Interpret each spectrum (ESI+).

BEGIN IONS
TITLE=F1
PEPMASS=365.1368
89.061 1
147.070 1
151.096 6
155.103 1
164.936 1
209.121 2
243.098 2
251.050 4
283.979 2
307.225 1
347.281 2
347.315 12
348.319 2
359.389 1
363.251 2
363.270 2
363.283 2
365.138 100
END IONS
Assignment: The ion is C20H22NaO5+. Another ion of the same compound would help confirm this. RT 7.1 min.

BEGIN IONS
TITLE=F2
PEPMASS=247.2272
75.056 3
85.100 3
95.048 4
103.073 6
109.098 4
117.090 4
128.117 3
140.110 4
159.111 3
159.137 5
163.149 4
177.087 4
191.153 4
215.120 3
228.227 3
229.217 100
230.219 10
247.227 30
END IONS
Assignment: Tentative composition C14H31O3+. A better scan would help confirm this. RT 7.1 min.
Fragment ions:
163.149 C12H19+
229.217 C14H29O2+
247.227 C14H31O3+ (precursor)

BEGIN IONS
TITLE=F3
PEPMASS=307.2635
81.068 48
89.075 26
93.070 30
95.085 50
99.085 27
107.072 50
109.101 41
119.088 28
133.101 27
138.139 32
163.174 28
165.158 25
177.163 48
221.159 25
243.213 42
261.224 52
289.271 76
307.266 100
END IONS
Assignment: Fragments with one fitting formula: 133.101 C10H13+, 109.101 C8H13+, 95.085 C7H11+, 93.070 C7H9+. RT 7.2 min.

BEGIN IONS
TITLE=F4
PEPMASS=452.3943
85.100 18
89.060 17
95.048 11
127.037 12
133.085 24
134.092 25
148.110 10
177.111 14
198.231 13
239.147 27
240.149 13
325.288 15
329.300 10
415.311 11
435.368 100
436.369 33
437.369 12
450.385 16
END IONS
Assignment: Tentative composition C24H54NO6+. A better scan would help confirm this. RT 7.2 min.

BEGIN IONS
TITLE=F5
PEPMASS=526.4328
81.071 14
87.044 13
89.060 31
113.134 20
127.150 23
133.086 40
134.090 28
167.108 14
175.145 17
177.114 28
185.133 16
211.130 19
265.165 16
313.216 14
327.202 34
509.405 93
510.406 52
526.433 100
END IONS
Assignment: Tentative composition C27H60NO8+. Likely class: Organooxygen compounds. A better scan would help confirm this. RT 7.2 min.
Fragment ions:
81.071 C6H9+
87.044 C4H7O2+
113.134 C8H17+
185.133 C14H17+
265.165 C12H25O6+
327.202 C14H31O8+
509.405 C27H57O8+
526.433 C27H60NO8+ (precursor)

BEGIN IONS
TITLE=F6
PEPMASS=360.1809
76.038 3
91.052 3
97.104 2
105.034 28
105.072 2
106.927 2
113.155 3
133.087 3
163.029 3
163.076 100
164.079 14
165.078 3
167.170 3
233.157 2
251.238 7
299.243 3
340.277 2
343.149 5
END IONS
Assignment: The ion is C20H26NO5+. A better scan would help confirm this. RT 7.2 min.
Fragment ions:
105.034 C7H5O+
163.076 C10H11O2+

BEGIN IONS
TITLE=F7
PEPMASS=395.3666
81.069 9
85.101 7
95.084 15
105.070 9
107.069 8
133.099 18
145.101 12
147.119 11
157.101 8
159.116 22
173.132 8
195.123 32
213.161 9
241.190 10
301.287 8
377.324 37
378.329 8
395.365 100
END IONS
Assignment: Tentative composition C29H47+. RT 7.2 min.

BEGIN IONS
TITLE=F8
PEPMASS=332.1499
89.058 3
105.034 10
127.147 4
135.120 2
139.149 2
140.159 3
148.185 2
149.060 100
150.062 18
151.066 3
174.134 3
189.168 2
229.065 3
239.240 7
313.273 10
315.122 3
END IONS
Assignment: Tentatively Diethylene glycol dibenzoate, O=C(OCCOCCOC(=O)c1ccccc1)c1ccccc1 (C18H18O5, [M+NH4]+). Likely class: Benzene and substituted derivatives. A better scan would help confirm this. RT 7.2 min.
Candidates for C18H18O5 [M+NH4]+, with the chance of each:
Diethylene glycol dibenzoate, O=C(OCCOCCOC(=O)c1ccccc1)c1ccccc1: 64%
something else: 36%
Fragment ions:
105.034 C7H5O+
149.060 C9H9O2+

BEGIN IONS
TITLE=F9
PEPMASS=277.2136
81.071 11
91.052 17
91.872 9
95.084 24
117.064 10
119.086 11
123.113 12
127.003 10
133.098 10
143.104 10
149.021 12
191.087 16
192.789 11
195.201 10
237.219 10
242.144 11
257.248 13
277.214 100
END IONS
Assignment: The ion is C16H30NaO2+. Another ion of the same compound would help confirm this. RT 7.2 min.

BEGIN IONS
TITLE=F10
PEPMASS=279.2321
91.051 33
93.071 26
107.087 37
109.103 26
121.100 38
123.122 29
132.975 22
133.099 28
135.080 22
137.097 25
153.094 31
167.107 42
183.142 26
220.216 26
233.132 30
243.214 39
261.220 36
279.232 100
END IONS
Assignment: The ion is C18H31O2+. Much of the strong signal is not assigned to this ion. RT 7.3 min.

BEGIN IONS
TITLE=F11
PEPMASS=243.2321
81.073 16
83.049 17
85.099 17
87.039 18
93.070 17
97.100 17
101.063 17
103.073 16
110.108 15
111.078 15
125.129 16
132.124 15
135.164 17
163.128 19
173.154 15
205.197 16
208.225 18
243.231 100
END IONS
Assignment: Tentative composition C15H31O2+. RT 7.3 min.

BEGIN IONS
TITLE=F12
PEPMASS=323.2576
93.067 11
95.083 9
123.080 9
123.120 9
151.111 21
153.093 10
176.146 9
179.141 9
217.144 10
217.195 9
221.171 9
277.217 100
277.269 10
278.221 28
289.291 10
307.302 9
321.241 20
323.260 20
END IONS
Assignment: Tentative composition C20H35O3+. RT 7.3 min.
Fragment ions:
123.080 C8H11O+
151.111 C10H15O+
217.195 C16H25+
277.217 C18H29O2+
323.260 C20H35O3+ (precursor)

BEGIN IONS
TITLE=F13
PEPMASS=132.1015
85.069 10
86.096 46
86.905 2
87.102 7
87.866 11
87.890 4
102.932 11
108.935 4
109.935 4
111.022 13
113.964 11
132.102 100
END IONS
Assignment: The ion is C6H14NO2+. A better scan would help confirm this. RT 7.4 min.

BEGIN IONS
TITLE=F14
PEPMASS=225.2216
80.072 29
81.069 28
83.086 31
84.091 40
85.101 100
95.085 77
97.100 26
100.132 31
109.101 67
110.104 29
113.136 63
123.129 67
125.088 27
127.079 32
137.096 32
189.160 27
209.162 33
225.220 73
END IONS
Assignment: Tentative composition C15H29O+. Much of the strong signal is not assigned to this ion. RT 7.4 min.

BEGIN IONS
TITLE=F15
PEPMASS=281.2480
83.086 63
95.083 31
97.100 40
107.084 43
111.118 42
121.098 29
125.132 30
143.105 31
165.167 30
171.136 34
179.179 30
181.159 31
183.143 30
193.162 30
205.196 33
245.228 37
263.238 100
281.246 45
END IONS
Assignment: The ion is C18H33O2+. RT 7.4 min.

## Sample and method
Organism or sample type: Homo sapiens
Mass spectrometer: maXis
Preparation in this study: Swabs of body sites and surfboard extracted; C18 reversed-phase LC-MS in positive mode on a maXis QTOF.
Material: skin swab: Head
Method: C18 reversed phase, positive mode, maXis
Study: Surferbiome Ireland
Keywords: surfer, american gut
